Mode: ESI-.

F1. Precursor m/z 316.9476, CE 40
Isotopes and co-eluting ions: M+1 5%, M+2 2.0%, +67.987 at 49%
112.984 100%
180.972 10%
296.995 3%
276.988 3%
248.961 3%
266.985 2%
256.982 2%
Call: Reads as inorganic or metal-containing ion. Retention 416 s.

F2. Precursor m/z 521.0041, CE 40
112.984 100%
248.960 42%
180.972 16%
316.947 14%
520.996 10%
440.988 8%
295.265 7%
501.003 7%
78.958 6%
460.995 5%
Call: Reads as inorganic or metal-containing ion. The spectrum may be mixed. Retention 417 s.

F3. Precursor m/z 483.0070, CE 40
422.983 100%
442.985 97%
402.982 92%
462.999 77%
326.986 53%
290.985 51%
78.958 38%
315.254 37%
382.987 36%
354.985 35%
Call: Losses from the precursor: HF to 462.999, C2H4O2 to 422.983. The spectrum may be mixed. Retention 416 s.

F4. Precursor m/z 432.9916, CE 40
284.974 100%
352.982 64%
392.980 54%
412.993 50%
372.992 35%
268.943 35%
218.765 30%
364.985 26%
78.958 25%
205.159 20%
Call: Reads as metal adduct ion. The spectrum may be mixed. Retention 420 s.

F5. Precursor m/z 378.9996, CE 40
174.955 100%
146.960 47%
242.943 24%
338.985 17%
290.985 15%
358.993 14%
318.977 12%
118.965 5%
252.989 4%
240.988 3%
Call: Reads as inorganic or metal-containing ion. The spectrum may be mixed. Retention 416 s.

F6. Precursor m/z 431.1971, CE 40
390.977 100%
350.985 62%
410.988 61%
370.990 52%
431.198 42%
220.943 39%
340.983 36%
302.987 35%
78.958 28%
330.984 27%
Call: Ion formula C18H37ClO7P-; adduct and structure open. This ion alone may not settle the call. Some main peaks are unassigned, so the spectrum may be mixed. The spectrum may be mixed. Retention 416 s.

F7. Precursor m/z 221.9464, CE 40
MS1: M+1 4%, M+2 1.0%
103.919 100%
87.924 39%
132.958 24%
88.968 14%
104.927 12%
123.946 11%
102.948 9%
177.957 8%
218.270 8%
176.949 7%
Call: Reads as inorganic or metal-containing ion. Retention 413 s.

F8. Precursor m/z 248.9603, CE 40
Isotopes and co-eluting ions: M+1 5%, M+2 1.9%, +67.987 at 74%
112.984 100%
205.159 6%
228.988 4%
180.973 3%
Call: Reads as salt cluster ion (C4O4F6Na-). Retention 416 s.

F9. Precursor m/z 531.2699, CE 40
295.264 100% (C19H35O2-)
463.282 62% (C23H44O7P- loss of CHNaO2)
78.958 10% (O3P-)
218.762 10%
110.984 6%
167.010 6%
326.985 5%
430.990 4%
410.988 4%
267.197 4% (C16H27O3-)
Call: Ion C24H45NaO9P-, likely [M-H+HCOONa]- of C23H45O7P; structure open. This ion alone may not settle the call. The spectrum may be mixed. Retention 417 s.

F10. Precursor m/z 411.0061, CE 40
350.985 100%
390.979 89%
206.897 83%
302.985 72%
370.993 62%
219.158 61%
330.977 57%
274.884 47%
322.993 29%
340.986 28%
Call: Reads as inorganic or metal-containing ion. This scan alone may not settle the call. The spectrum may be mixed. Retention 415 s.

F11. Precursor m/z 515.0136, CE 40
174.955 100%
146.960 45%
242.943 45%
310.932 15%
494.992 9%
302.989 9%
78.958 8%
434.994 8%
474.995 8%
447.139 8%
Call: Reads as inorganic or metal-containing ion. This scan alone may not settle the call. The spectrum may be mixed. Retention 419 s.

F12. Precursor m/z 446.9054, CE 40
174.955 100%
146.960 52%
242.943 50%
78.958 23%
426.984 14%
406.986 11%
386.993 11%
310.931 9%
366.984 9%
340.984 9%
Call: Reads as inorganic or metal-containing ion. The spectrum may be mixed. Retention 419 s.

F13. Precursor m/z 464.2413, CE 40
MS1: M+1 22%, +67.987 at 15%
267.197 100% (C19H25N-•)
296.267 57%
464.243 31% (C21H39NO8P- precursor)
78.958 20% (O3P-)
267.233 17% (C17H31O2-)
295.264 13%
196.037 8% (C5H11NO5P-)
140.011 5% (C2H7NO4P-)
214.048 4%
167.011 3%
Call: Likely the lipid PE 16:1 (C21H40NO8P, [M-H]-). Retention 416 s.

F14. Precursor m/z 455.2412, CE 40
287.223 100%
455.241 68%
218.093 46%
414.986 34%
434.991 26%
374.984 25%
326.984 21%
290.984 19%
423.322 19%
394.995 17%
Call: Ion formula C20H40O9P-; adduct and structure open. This ion alone may not settle the call. The spectrum may be mixed. Retention 413 s.

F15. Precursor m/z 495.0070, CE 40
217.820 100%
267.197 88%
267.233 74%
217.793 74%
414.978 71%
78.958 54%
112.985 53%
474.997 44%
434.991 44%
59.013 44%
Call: Losses from the precursor: HF to 474.997. The spectrum may be mixed. Retention 419 s.

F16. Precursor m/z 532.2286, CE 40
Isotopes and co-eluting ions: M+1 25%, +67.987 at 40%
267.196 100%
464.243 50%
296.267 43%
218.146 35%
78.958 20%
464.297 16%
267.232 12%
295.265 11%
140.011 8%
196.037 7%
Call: Best ion formula, uncertain: C22H40NNaO10P-. This ion alone may not settle the call. Retention 415 s.

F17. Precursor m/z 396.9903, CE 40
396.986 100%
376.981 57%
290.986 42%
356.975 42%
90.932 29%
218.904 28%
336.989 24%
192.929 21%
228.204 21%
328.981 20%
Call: Reads as inorganic or metal-containing ion. This scan alone may not settle the call. The spectrum may be mixed. Retention 416 s.

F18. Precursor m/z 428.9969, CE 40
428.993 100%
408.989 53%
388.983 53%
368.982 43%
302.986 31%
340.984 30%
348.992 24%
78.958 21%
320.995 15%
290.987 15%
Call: Reads as inorganic or metal-containing ion. This scan alone may not settle the call. The spectrum may be mixed. Retention 418 s.

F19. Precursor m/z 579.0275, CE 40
102.955 100%
152.995 83% (C3H6O5P-)
78.958 67% (O3P-)
269.213 54%
112.985 49%
374.989 43%
326.986 39%
238.930 37%
306.919 37% (C3H2NO14P-•)
394.990 31%
Call: Best ion formula, uncertain: C15H21N2O18P2-. The spectrum may be mixed. Retention 414 s.

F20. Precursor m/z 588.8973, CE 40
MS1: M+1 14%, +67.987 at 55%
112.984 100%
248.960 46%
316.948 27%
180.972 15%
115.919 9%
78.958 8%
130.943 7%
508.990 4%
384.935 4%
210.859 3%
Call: Reads as inorganic or metal-containing ion. Retention 419 s.

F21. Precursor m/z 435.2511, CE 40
267.233 100% (C17H31O2-)
267.197 83%
435.253 16% (C21H40O7P- precursor)
78.958 9% (O3P-)
110.984 7% (CH4O4P-)
185.021 6% (C4H10O6P-)
167.011 5% (C4H8O5P-)
268.236 4%
414.982 4%
311.974 4%
Call: Ion C21H40O7P-, likely [M-H]- of C21H41O7P; structure open. Class: Glycerophospholipids. This scan alone may not settle the call. The spectrum may be mixed. Retention 414 s.
Chance of each structure for C21H41O7P [M-H]-: 0.10 CCCCCCCC=CCCCCCCCC(=O)OCC(O)COP(=O)(O)OC (in silico); 0.90 something else

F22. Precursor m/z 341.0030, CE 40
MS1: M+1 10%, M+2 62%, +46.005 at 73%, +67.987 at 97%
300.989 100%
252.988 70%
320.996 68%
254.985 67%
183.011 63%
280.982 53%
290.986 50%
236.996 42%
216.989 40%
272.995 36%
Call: Losses from the precursor: HF to 320.996, C2H4O2 to 280.982. Retention 416 s.

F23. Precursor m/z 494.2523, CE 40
494.253 100% (C22H41NO9P- precursor)
59.013 48% (C2H3O2-)
78.958 33% (O3P-)
269.212 31% (C16H29O3-)
297.207 28% (C17H29O4-)
326.233 28% (C18H32NO4-)
266.213 28%
112.984 24%
345.939 18%
267.197 17% (C19H25N-•)
Call: Best ion formula, uncertain: C22H41NO9P-. The call may need more than this one scan. The spectrum may be mixed. Retention 419 s.

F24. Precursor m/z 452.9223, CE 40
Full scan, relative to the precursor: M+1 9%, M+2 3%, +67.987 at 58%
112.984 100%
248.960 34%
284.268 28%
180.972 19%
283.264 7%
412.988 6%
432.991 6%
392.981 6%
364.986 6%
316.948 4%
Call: Reads as inorganic or metal-containing ion. Retention 417 s.

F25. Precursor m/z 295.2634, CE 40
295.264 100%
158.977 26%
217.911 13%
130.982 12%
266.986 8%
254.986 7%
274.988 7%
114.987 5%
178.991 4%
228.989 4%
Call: Best ion formula, uncertain: C19H35O2-. This scan alone may not settle the call. The spectrum may be mixed. Retention 418 s.

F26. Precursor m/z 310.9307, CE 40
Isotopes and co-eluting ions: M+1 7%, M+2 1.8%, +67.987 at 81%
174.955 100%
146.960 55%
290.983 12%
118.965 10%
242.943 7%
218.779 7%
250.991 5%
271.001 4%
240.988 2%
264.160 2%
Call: Reads as inorganic or metal-containing ion. This scan alone may not settle the call. Retention 416 s.

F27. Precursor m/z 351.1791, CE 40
351.179 100% (C17H28NaO6- precursor)
218.115 91%
290.984 69%
283.191 67% (C16H27O4- loss of CHNaO2)
183.101 64% (C10H15O3-)
75.008 63% (C2H3O3-)
330.981 55%
310.992 50%
283.112 38%
302.984 36%
Call: Ion C17H28NaO6-, likely [M-H+HCOONa]- of C16H28O4; structure open. This ion alone may not settle the call. The spectrum may be mixed. Retention 419 s.

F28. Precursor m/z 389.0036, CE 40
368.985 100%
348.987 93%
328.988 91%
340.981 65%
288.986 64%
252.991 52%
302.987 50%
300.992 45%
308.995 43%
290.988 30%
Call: Reads as inorganic or metal-containing ion. This scan alone may not settle the call. The spectrum may be mixed. Retention 414 s.

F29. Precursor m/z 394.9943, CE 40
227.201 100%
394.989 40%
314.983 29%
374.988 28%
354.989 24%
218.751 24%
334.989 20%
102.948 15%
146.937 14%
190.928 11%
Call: Not annotated. The spectrum may be mixed. Retention 414 s.

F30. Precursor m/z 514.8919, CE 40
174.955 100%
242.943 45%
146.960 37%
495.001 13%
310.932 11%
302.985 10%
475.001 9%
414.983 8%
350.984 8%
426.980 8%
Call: Reads as inorganic or metal-containing ion. The spectrum may be mixed. Retention 415 s.

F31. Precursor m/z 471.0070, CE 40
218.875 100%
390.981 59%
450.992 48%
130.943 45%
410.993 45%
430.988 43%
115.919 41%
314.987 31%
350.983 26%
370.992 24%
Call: Reads as inorganic or metal-containing ion. This scan alone may not settle the call. The spectrum may be mixed. Retention 419 s.

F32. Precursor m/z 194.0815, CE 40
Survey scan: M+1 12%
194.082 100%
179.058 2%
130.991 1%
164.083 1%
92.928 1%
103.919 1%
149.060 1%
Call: Ion C10H12NO3-, likely [M-H]- of C10H13NO3; structure open. Retention 418 s.

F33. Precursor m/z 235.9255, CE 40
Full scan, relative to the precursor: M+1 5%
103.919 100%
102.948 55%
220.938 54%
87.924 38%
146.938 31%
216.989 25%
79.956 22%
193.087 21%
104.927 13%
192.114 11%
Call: Reads as inorganic or metal-containing ion. Retention 418 s.

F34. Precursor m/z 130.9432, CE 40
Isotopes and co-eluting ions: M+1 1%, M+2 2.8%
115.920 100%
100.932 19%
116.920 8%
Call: Reads as inorganic or metal-containing ion. Retention 420 s.

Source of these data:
Organism: Edwardsiella tarda
Acquired on: Agilent 6470A
Strain: ATCC 15947
Time: 5 h
Material: Bacterial cells
Treatment: control (no arginine)
Medium: M9 minimal medium
This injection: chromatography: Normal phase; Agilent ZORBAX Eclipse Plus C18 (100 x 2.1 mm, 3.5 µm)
Title: Impact of Exogenous Arginine Addition on the Bacterial Metabolome
